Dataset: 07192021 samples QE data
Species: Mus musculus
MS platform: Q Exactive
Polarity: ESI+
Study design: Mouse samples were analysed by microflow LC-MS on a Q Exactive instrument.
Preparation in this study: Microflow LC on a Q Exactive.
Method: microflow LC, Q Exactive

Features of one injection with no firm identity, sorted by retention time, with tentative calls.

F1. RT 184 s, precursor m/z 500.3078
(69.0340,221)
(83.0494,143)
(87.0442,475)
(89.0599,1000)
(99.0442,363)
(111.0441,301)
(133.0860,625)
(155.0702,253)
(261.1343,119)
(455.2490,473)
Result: Precursor loses C2H7N to 455.2490. Main product ions: 133.0860 C6H13O3+, 89.0599 C4H9O2+, 87.0442 C4H7O2+. Best ion formula, uncertain: C22H46NO11+.
Chance of each structure for C22H42O11 [M+NH4]+: CCOCCOCCOCCOC1COC2C(OCCOCCOCCOCCO)COC12 (in silico), p=0.12 | something else, p=0.88

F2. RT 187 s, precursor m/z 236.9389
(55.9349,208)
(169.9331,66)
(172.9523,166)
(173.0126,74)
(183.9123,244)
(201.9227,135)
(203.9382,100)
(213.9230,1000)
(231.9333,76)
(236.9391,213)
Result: Reads as inorganic or metal-containing ion.

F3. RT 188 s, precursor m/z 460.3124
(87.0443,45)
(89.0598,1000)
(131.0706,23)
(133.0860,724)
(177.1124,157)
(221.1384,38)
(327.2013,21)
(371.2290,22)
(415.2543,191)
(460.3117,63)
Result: Precursor loses C2H7N to 415.2543. Main product ions: 415.2543 C18H39O10+, 177.1124 C8H17O4+, 133.0860 C6H13O3+, 89.0598 C4H9O2+. Tentatively PEG-10EO, CCOCCOCCOCCOCCOCCOCCOCCOCCOCCO (C20H42O10, [M+NH4]+). Likely class: Organooxygen compounds.
Chance of each structure for C20H42O10 [M+NH4]+: PEG-10EO, CCOCCOCCOCCOCCOCCOCCOCCOCCOCCO, p=0.55 | something else, p=0.45

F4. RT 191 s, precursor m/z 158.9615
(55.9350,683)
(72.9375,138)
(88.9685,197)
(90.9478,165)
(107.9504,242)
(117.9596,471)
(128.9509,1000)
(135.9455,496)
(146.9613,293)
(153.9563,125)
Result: Reads as inorganic or metal-containing ion.

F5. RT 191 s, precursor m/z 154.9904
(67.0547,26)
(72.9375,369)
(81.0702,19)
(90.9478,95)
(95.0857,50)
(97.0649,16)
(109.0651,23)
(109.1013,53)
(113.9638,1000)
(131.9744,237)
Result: Reads as inorganic or metal-containing ion.

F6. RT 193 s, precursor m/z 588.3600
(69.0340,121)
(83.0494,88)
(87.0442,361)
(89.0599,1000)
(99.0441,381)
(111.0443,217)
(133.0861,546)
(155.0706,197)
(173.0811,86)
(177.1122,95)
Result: Assigned ions: 133.0861 C6H13O3+, 89.0599 C4H9O2+. Ion C26H54NO13+, likely [M+NH4]+ of C26H50O13; structure open.

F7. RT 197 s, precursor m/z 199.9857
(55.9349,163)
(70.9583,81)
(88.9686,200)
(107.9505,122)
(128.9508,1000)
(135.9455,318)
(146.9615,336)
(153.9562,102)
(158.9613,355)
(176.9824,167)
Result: Reads as inorganic or metal-containing ion.

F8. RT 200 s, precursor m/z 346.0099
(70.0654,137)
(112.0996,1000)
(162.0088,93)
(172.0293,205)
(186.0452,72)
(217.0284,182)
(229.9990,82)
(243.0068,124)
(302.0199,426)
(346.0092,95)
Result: Likely iron adduct ion: FeC10H14N2O8+. This scan alone may not settle the call.

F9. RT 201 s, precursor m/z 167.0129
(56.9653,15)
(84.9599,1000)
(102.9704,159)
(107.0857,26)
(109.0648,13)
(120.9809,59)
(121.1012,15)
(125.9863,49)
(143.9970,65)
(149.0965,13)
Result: Likely calcium adduct ion: CaC5H7N2O2+.

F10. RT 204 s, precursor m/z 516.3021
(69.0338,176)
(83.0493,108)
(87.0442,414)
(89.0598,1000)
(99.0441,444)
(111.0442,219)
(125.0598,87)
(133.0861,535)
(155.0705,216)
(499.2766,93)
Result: Assigned ions: 155.0705 C8H11O3+, 133.0861 C6H13O3+, 111.0442 C6H7O2+, 99.0441 C5H7O2+, 89.0598 C4H9O2+, 87.0442 C4H7O2+. Best ion formula, uncertain: C22H46NO12+.
Chance of each structure for C22H42O12 [M+NH4]+: OCCOCCOCCOCCOC1COC2C(OCCOCCOCCOCCO)COC12, p=0.28 | O=C(CCCCC(=O)OCCOCCOCCOCCO)OCCOCCOCCOCCO, p=0.06 | OCCOCCOCCOCCOCCOC1COC2C(OCCOCCOCCO)COC12 (in silico), p=0.03 | something else, p=0.63

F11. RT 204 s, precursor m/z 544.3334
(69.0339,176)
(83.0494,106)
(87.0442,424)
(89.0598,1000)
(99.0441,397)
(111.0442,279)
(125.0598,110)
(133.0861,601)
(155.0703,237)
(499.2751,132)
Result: Precursor loses C2H7N to 499.2751. Fragment formulas: 133.0861 C6H13O3+, 89.0598 C4H9O2+, 87.0442 C4H7O2+. Best ion formula, uncertain: C24H50NO12+.

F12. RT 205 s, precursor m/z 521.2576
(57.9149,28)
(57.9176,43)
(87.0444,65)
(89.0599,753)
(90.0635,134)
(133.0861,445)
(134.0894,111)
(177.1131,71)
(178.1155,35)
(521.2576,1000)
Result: Fragments with one fitting formula: 133.0861 C6H13O3+, 89.0599 C4H9O2+, 87.0444 C4H7O2+. Often a marker: 133.0861 (polyethylene glycol unit), 89.0599 (polyethylene glycol unit); isomers are possible.

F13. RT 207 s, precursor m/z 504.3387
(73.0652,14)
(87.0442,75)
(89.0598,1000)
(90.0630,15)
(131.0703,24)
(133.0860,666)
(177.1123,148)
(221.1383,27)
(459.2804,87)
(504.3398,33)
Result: Fragment formulas: 459.2804 C20H43O11+, 177.1123 C8H17O4+, 133.0860 C6H13O3+, 89.0598 C4H9O2+, 87.0442 C4H7O2+. Tentatively CCOCCOCCOCCOCCOCCOCCOCCOCCOCCOCCO (C22H46O11, [M+NH4]+). Likely class: Organooxygen compounds.
Chance of each structure for C22H46O11 [M+NH4]+: CCOCCOCCOCCOCCOCCOCCOCCOCCOCCOCCO, p=0.64 | OCCOCCOCCOCCOCCCCOCCOCCOCCOCCOCCO, p=0.03 | something else, p=0.33

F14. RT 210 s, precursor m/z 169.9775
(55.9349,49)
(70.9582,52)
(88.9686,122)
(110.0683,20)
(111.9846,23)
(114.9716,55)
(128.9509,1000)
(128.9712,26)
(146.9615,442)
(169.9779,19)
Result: Reads as inorganic or metal-containing ion.

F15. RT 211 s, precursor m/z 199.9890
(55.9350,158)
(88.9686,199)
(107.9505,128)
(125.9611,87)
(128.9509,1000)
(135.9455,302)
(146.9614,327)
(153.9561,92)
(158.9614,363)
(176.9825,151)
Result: Reads as inorganic or metal-containing ion.

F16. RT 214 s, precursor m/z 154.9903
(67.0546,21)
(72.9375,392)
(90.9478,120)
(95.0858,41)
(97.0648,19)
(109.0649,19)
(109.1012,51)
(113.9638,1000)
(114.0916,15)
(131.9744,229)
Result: Reads as inorganic or metal-containing ion.

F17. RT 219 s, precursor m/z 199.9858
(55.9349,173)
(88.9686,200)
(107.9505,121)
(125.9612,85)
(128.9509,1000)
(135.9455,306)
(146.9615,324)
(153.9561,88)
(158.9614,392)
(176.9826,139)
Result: Reads as inorganic or metal-containing ion.

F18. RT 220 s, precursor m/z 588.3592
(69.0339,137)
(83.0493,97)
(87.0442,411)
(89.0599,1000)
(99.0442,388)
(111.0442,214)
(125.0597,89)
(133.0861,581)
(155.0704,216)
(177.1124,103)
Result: Peaks explained: 133.0861 C6H13O3+, 99.0442 C5H7O2+, 89.0599 C4H9O2+, 87.0442 C4H7O2+. Ion C26H54NO13+, likely [M+NH4]+ of C26H50O13; structure open.

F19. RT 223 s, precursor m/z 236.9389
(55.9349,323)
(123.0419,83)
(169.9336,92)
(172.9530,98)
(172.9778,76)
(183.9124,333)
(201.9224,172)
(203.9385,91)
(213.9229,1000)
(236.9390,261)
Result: Reads as inorganic or metal-containing ion.

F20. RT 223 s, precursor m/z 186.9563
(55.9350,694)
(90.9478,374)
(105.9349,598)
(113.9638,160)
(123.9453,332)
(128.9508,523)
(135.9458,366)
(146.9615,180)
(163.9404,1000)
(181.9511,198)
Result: Reads as inorganic or metal-containing ion.

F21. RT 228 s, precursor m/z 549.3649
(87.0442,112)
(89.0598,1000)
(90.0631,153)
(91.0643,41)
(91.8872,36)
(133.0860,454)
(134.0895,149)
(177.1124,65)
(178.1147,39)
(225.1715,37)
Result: Assigned ions: 133.0860 C6H13O3+, 89.0598 C4H9O2+. Best ion formula, uncertain: C28H53O10+.

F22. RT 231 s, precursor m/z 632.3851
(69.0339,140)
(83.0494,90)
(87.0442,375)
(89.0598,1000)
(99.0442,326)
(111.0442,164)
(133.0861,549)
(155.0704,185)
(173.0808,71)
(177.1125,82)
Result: Assigned ions: 155.0704 C8H11O3+, 133.0861 C6H13O3+, 111.0442 C6H7O2+, 99.0442 C5H7O2+, 89.0598 C4H9O2+, 87.0442 C4H7O2+. Best ion formula, uncertain: C28H58NO14+.

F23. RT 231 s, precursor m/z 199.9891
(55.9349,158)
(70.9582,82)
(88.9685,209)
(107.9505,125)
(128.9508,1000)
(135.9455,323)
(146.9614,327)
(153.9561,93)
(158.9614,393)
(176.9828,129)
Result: Reads as inorganic or metal-containing ion.

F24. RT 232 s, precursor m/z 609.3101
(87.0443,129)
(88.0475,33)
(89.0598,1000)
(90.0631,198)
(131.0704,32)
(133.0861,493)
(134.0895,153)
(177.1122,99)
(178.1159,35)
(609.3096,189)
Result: Ion C26H50NaO14+, likely [M+Na]+ of C26H50O14; structure open. This ion alone may not settle the call.

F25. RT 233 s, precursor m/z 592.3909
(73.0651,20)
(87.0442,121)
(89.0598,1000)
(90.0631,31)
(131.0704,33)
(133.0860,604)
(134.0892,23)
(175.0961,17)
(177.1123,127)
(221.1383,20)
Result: Assigned ions: 177.1123 C8H17O4+, 133.0860 C6H13O3+, 89.0598 C4H9O2+. Ion C26H58NO13+, likely [M+NH4]+ of C26H54O13; structure open. Likely class: Organooxygen compounds.
Chance of each structure for C26H54O13 [M+NH4]+: CCOCCOCCOCCOCCOCCOCCOCCOCCOCCOCCOCCOCCO, p=0.43 | OCCOCCOCCOCCOCCOCCCCOCCOCCOCCOCCOCCOCCO, p=0.05 | something else, p=0.52

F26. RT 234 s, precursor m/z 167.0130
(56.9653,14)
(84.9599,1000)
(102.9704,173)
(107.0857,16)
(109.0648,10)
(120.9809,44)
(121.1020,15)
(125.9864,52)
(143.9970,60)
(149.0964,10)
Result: Likely calcium adduct ion: CaC5H7N2O2+.

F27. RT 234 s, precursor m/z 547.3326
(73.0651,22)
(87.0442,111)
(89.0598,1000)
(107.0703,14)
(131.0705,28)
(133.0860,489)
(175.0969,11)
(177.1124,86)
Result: Fragment formulas: 177.1124 C8H17O4+, 133.0860 C6H13O3+, 89.0598 C4H9O2+, 87.0442 C4H7O2+. Likely dodecaethylene glycol, OCCOCCOCCOCCOCCOCCOCCOCCOCCOCCOCCOCCO (C24H50O13, [M+H]+). Likely class: Organooxygen compounds.
Chance of each structure for C24H50O13 [M+H]+: dodecaethylene glycol, OCCOCCOCCOCCOCCOCCOCCOCCOCCOCCOCCOCCO, p=0.84 | something else, p=0.16

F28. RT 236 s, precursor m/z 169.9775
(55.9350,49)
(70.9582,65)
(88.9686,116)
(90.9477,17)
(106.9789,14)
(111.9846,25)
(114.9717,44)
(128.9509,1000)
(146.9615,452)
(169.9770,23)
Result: Reads as inorganic or metal-containing ion.

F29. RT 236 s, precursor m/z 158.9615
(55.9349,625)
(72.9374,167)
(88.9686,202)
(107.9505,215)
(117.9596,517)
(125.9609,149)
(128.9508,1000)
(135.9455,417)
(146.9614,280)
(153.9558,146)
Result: Reads as inorganic or metal-containing ion.

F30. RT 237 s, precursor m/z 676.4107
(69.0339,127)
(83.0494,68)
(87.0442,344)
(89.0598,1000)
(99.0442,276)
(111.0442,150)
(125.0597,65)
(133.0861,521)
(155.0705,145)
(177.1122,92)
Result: Main product ions: 133.0861 C6H13O3+, 89.0598 C4H9O2+, 87.0442 C4H7O2+. Best ion formula, uncertain: C30H62NO15+.
Chance of each structure for C30H58O15 [M+NH4]+: CCOCCOCCOCCOCCOCCOC1COC2C(OCCOCCOCCOCCOCCOCCO)COC12 (in silico), p=0.12 | something else, p=0.88

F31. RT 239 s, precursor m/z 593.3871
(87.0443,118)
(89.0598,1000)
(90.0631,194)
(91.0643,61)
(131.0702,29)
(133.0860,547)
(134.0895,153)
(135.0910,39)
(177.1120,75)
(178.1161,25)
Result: Fragments with one fitting formula: 133.0860 C6H13O3+, 89.0598 C4H9O2+, 87.0443 C4H7O2+. Often a marker: 133.0860 (polyethylene glycol unit), 89.0598 (polyethylene glycol unit); isomers are possible.

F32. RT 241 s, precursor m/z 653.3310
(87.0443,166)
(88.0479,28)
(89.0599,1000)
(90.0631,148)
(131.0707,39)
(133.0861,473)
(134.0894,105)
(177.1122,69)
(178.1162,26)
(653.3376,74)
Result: Fragments with one fitting formula: 133.0861 C6H13O3+, 89.0599 C4H9O2+, 87.0443 C4H7O2+. Often a marker: 133.0861 (polyethylene glycol unit), 89.0599 (polyethylene glycol unit); isomers are possible. Formula candidates: C35H50NaO10+ (67% of fragment height); C37H49O10+ (67% of fragment height).

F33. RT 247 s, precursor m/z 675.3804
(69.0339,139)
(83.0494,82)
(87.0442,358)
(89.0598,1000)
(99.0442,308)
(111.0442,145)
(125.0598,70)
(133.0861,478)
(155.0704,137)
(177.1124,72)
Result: Fragments: 133.0861 C6H13O3+, 89.0598 C4H9O2+, 87.0442 C4H7O2+. Best ion formula, uncertain: C30H59O16+.

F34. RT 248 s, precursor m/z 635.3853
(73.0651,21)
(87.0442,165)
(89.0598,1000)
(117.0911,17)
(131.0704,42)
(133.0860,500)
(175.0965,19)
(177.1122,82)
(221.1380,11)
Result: Peaks explained: 177.1122 C8H17O4+, 133.0860 C6H13O3+, 131.0704 C6H11O3+, 89.0598 C4H9O2+, 87.0442 C4H7O2+. Likely HO-PEG14-OH, OCCOCCOCCOCCOCCOCCOCCOCCOCCOCCOCCOCCOCCOCCO (C28H58O15, [M+H]+). Likely class: Organooxygen compounds.
Chance of each structure for C28H58O15 [M+H]+: HO-PEG14-OH, OCCOCCOCCOCCOCCOCCOCCOCCOCCOCCOCCOCCOCCOCCO, p=0.83 | something else, p=0.17
